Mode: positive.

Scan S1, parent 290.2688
strong (>30%): 122.0809 [C4H12NO3+] 242.2470 [C15H32NO+ (CH4O2 lost)] 290.2688 [precursor]
medium (5-30%): 43.0542 [C3H7+] 46.0647 [C2H8N+] 55.0533 [C4H7+] 56.0499 [C3H6N+] 57.0704 [C4H9+] 58.0654 [C3H8N+] 74.0593 [C3H8NO+] 88.0760 [C4H10NO+] 98.9778 202.1229 246.0707
ID: Tentatively N,N-bis(2-hydroxyethyl)dodecan-1-amine oxide, CCCCCCCCCCCC[N+]([O-])(CCO)CCO or a related isomer (C16H35NO3, [M+H]+). RT 2174 s.
Candidates for C16H35NO3 [M+H]+, with the chance of each: N,N-bis(2-hydroxyethyl)dodecan-1-amine oxide, CCCCCCCCCCCC[N+]([O-])(CCO)CCO, p=0.29; something else, p=0.71

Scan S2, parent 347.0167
strong (>30%): 113.1065 187.0509 [C10H7N2O2+] 303.0249 [C11H7ClF3N4O+ (CO2 lost)]
medium (5-30%): 45.0452 114.1087 114.9820 [C4FO3+] 168.0312 [C7H7ClN3+] 169.0382 171.0152 197.0365 [C8H6FN2O3+] 213.0286 214.0385 244.0027 259.0353
ID: Likely O=C(O)c1cnn(-c2nc3cc(OC(F)(F)F)c(Cl)cc3[nH]2)c1 or a close isomer (C12H6ClF3N4O3, [M+H]+). RT 2133 s.
Candidates for C12H6ClF3N4O3 [M+H]+, with the chance of each: O=C(O)c1cnn(-c2nc3cc(OC(F)(F)F)c(Cl)cc3[nH]2)c1, p=0.43; something else, p=0.57

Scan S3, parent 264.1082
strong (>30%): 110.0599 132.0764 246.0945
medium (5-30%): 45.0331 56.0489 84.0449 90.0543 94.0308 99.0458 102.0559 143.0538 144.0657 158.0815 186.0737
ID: Ion formula probably C10H18NO7+. This scan alone may not settle the call. RT 2184 s.

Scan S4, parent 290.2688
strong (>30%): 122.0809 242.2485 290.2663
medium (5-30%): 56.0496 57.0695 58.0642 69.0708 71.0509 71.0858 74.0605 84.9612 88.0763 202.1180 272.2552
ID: Ranked ion formulas (unconfirmed): C16H36NO3+ (60% of fragment height). Assuming C16H36NO3+: fragment formulas: 242.2485 C15H32NO+, 122.0809 C4H12NO3+, 88.0763 C4H10NO+, 74.0605 C3H8NO+, 71.0858 C5H11+, 69.0708 C5H9+, 58.0642 C3H8N+, 57.0695 C4H9+, 56.0496 C3H6N+. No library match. RT 2139 s.

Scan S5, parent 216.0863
strong (>30%): 55.0183 [C3H3O+] 69.0690 [C5H9+] 98.0598 [C5H8NO+] 112.0404 122.0599 [C7H8NO+ (C2H6O4 lost)]
medium (5-30%): 56.0490 [C3H6N+] 97.0285 [C5H5O2+] 99.0638 109.0260 124.0738 125.0465 [C6H7NO2+•] 143.0573 186.1478 216.0884 [precursor]
ID: Composition C9H14NO5+; not identified further. This scan alone may not settle the call. RT 2151 s.

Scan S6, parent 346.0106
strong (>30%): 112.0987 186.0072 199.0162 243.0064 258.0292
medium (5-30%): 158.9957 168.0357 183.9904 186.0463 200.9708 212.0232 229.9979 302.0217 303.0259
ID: Formula: undetermined. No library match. RT 2135 s.

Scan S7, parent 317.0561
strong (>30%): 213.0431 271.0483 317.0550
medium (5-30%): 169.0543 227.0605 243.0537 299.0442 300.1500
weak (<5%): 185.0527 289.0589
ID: Neutral losses: H2O to 299.0442. Ranked ion formulas (unconfirmed): C10H13N4O6S+ (71% of fragment height). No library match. RT 2172 s.

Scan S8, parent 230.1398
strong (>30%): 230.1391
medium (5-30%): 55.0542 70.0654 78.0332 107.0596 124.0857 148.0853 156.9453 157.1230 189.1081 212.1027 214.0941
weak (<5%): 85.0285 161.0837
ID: Composition C12H16N5+; not identified further. This scan alone may not settle the call. RT 2121 s.

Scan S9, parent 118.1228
strong (>30%): 44.0500 [C2H6N+ (C4H10O lost)] 58.0657 [C3H8N+ (C3H8O lost)] 59.0734 72.0814 [C4H10N+ (C2H6O lost)] 100.1121 [C6H14N+ (H2O lost)]
medium (5-30%): 45.0341 [C2H5O+ (C4H11N lost)] 46.0655 [C2H8N+ (C4H8O lost)] 74.0965 [C4H12N+ (C2H4O lost)] 118.1225 [precursor]
ID: [M+H]+ of C6H15NO, probably N,N-Diethylethanolamine, CCN(CC)CCO. Class: Organonitrogen compounds. RT 2122 s.
Candidates for C6H15NO [M+H]+, with the chance of each: N,N-Diethylethanolamine, CCN(CC)CCO, p=0.80; something else, p=0.20

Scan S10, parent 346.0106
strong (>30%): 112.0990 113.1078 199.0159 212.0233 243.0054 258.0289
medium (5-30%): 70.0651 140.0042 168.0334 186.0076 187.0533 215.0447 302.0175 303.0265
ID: Fragments with one fitting formula: 113.1078 C6H13N2+, 70.0651 C4H8N+. Formula: undetermined. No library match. RT 2175 s.

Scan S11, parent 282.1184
strong (>30%): 45.0325 [C2H5O+] 69.0351 102.0542 [C4H8NO2+] 120.0666 132.0630 144.0629 156.0610 177.0842 182.0763 186.0756 [C8H12NO4+ (C2H8O4 lost)] 198.0753 [C9H12NO4+ (CH8O4 lost)] 202.0681 246.0975 [C10H16NO6+ (2 H2O lost)] 264.1086 [C10H18NO7+ (H2O lost)]
ID: Composition C10H20NO8+; not identified further. This scan alone may not settle the call. RT 2179 s.

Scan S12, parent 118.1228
strong (>30%): 44.0503 [C2H6N+ (C4H10O lost)] 58.0656 [C3H8N+ (C3H8O lost)] 59.0733 72.0807 [C4H10N+ (C2H6O lost)] 100.1115 [C6H14N+ (H2O lost)]
medium (5-30%): 45.0342 [C2H5O+ (C4H11N lost)] 74.0965 [C4H12N+ (C2H4O lost)] 118.1215 [precursor]
weak (<5%): 46.0654 [C2H8N+ (C4H8O lost)]
ID: [M+H]+ of C6H15NO, probably N,N-Diethylethanolamine, CCN(CC)CCO. Class: Organonitrogen compounds. RT 2157 s.
Candidates for C6H15NO [M+H]+, with the chance of each: N,N-Diethylethanolamine, CCN(CC)CCO, p=0.80; something else, p=0.20

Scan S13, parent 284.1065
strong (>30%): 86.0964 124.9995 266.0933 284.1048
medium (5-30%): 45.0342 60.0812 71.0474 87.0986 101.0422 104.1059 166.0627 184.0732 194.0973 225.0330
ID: Neutral losses: C3H9N to 225.0330. Fragments with one fitting formula: 86.0964 C5H12N+, 60.0812 C3H10N+, 45.0342 C2H5O+. Formula: undetermined. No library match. RT 2083 s.

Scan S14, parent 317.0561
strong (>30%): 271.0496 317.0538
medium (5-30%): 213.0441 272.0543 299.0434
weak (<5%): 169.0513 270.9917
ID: Neutral losses: CH2O2 to 271.0496. Ranked ion formulas (unconfirmed): C15H10FN2O5+ (72% of fragment height); C10H13N4O6S+ (79% of fragment height). The first would be C15H9FN2O5 as [M+H]+. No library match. RT 2104 s.

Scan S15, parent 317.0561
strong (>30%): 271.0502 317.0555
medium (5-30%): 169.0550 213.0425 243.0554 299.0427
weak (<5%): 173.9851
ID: Neutral losses: CH2O2 to 271.0502, C2H2O3 to 243.0554. Ranked ion formulas (unconfirmed): C10H13N4O6S+ (80% of fragment height); C13H14N2NaO4S+ (67% of fragment height). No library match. RT 2137 s.

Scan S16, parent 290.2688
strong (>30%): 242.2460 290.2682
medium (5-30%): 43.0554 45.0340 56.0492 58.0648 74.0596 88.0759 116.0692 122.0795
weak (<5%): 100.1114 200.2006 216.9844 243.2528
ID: Ion formula probably C16H36NO3+. RT 2106 s.

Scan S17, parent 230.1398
strong (>30%): 230.1392 [precursor]
medium (5-30%): 44.0504 [C2H6N+] 66.0329 [C4H4N+] 82.9431 93.0687 98.0958 [C6H12N+] 100.0924 107.0610 [C6H7N2+] 123.0796 [C6H9N3+•] 124.0872 [C6H10N3+] 148.0872 [C8H10N3+ (C4H6N2 lost)] 184.0942
weak (<5%): 134.0633 147.0883
ID: Composition C12H16N5+; not identified further. Class: Diazines. This scan alone may not settle the call. RT 2168 s.

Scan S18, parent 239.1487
strong (>30%): 45.0342 [C2H5O+] 89.0591 [C4H9O2+]
medium (5-30%): 71.0691 196.0689
weak (<5%): 160.9836
ID: Tentatively pentaethylene glycol, OCCOCCOCCOCCOCCO (C10H22O6, [M+H]+). RT 2187 s.
Candidates for C10H22O6 [M+H]+, with the chance of each: pentaethylene glycol, OCCOCCOCCOCCOCCO, p=0.57; something else, p=0.43

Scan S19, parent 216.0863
strong (>30%): 44.0501 [C2H6N+] 57.0337 [C3H5O+] 69.0333 [C4H5O+] 80.0488 [C5H6N+] 84.0433 [C4H6NO+] 97.0279 [C5H5O2+] 97.0518 97.0660 112.0392 [C5H6NO2+] 122.0588 140.0712 [C7H10NO2+ (C2H4O3 lost)] 143.0567 155.9957 170.0817 [C8H12NO3+ (CH2O2 lost)]
ID: Ion formula probably C9H14NO5+. RT 2185 s.

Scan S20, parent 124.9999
strong (>30%): 45.0343 [C2H5O+ (HPO3 lost)] 80.9734 [H2O3P+ (C2H4O lost)] 98.9843 [H4O4P+ (C2H2 lost)]
medium (5-30%): 124.9989 [precursor]
weak (<5%): 84.0443
ID: Likely formula C2H5O4P ([M+H]+, ion C2H6O4P+). RT 2097 s.
Candidates, with the chance of each: O=P1(O)OCCO1 as [M+H]+, p=0.39; 2-Hydroxyethyl phosphate, O=P(O)(O)OCCO as [M+H-H2O]+, p=0.08; something else, p=0.53

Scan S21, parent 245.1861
strong (>30%): 84.0804 [C5H10N+] 130.0858 [C6H12NO2+] 187.1456
medium (5-30%): 43.0188 [C2H3O+] 58.0635 71.0604 [C3H7N2+] 97.0281 [C5H5O2+] 142.1212 172.1089 200.1460 245.1850 [precursor]
weak (<5%): 72.0803 [C4H10N+]
ID: Likely formula C12H24N2O3 ([M+H]+, ion C12H25N2O3+). RT 2087 s.
Candidates for C12H24N2O3 [M+H]+, with the chance of each: CC(=O)CC(C)(C)NCCCCC(N)C(=O)O (in silico), p=0.13; something else, p=0.87

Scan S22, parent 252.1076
strong (>30%): 44.0506 56.0500 [C3H6N+] 90.0550 [C3H8NO2+] 97.0288 [C5H5O2+] 102.0536 112.0401 [C5H6NO2+] 143.0560 170.0825 188.0906 [C8H14NO4+ (CH2O2 + H2O lost)] 216.0872 [C9H14NO5+ (2 H2O lost)] 234.0930
medium (5-30%): 126.0534 127.0368 152.0669
ID: Likely formula C9H17NO7 ([M+H]+, ion C9H18NO7+). Class: Carboxylic acids and derivatives. This scan alone may not settle the call. RT 2178 s.
Candidates for C9H17NO7 [M+H]+, with the chance of each: N-(1-Deoxy-1-fructosyl)alanine, CC(NCC1(O)OC(CO)C(O)C1O)C(=O)O, p=0.06; N-(1-deoxy-fructopyranos-1-yl)-alanine betaine, CC(NCC1(O)OCC(O)C(O)C1O)C(=O)O, p=0.04; something else, p=0.90

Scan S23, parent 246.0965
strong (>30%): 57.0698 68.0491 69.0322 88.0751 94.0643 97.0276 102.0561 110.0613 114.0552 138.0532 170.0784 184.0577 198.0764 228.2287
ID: Ion formula probably C10H16NO6+. This scan alone may not settle the call. RT 2140 s.

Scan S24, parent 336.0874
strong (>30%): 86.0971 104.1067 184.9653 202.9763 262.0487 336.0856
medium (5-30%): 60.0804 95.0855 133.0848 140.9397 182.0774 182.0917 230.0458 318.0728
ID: Fragments with one fitting formula: 104.1067 C5H14NO+, 95.0855 C7H11+, 86.0971 C5H12N+, 60.0804 C3H10N+. Formula: undetermined. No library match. RT 2119 s.

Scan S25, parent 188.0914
strong (>30%): 45.0331 [C2H5O+] 56.0489 [C3H6N+] 57.0345 58.0654 [C3H8N+] 70.0643 [C4H8N+] 85.0283 [C4H5O2+] 124.0746 [C7H10NO+ (CH2O2 + H2O lost)] 188.0876
medium (5-30%): 71.0127 [C3H3O2+] 86.0595 [C4H8NO+] 99.0423 110.0582 111.0411 114.0902
ID: Likely formula C8H13NO4 ([M+H]+, ion C8H14NO4+). RT 2160 s.
Candidates, with the chance of each: CC1C(=O)N2CC(O)C(CO)OC12 as [M+H]+, p=0.11; 2-(2,8-dioxa-5-azaspiro[3.5]nonan-7-yl)acetic acid, O=C(O)CC1CNC2(COC2)CO1 as [M+H]+, p=0.07; CC(=O)NC(C(O)C=O)C(O)C(C)O as [M+H-H2O]+, p=0.06; something else, p=0.76

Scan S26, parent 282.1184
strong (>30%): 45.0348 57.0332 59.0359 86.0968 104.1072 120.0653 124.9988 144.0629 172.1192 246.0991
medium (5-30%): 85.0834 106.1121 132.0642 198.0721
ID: Ion formula probably C10H20NO8+. RT 2096 s.

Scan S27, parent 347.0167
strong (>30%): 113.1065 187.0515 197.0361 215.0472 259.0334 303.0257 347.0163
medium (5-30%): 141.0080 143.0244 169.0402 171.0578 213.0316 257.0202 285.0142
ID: Neutral losses: CO2 to 303.0257. Fragments with one fitting formula: 113.1065 C6H13N2+. Ranked ion formulas (unconfirmed): C9H17KN4O2PS2+ (97% of fragment height). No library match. RT 2170 s.

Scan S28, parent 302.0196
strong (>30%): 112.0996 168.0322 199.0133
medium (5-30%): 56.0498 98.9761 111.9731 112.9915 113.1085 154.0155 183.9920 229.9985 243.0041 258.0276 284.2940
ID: Fragments with one fitting formula: 56.0498 C3H6N+. Formula: undetermined. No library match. RT 2149 s.

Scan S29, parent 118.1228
strong (>30%): 44.0501 [C2H6N+ (C4H10O lost)] 58.0657 [C3H8N+ (C3H8O lost)] 59.0733 72.0812 [C4H10N+ (C2H6O lost)] 100.1122 [C6H14N+ (H2O lost)]
medium (5-30%): 45.0344 [C2H5O+ (C4H11N lost)] 74.0966 [C4H12N+ (C2H4O lost)] 118.1219 [precursor]
ID: [M+H]+ of C6H15NO, probably N,N-Diethylethanolamine, CCN(CC)CCO. Class: Organonitrogen compounds. RT 2090 s.
Candidates for C6H15NO [M+H]+, with the chance of each: N,N-Diethylethanolamine, CCN(CC)CCO, p=0.80; something else, p=0.20

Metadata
Species: Homo sapiens
Mass spectrometer: 6545 Q-TOF LC/MS
Dose: 15 uL injection
Title: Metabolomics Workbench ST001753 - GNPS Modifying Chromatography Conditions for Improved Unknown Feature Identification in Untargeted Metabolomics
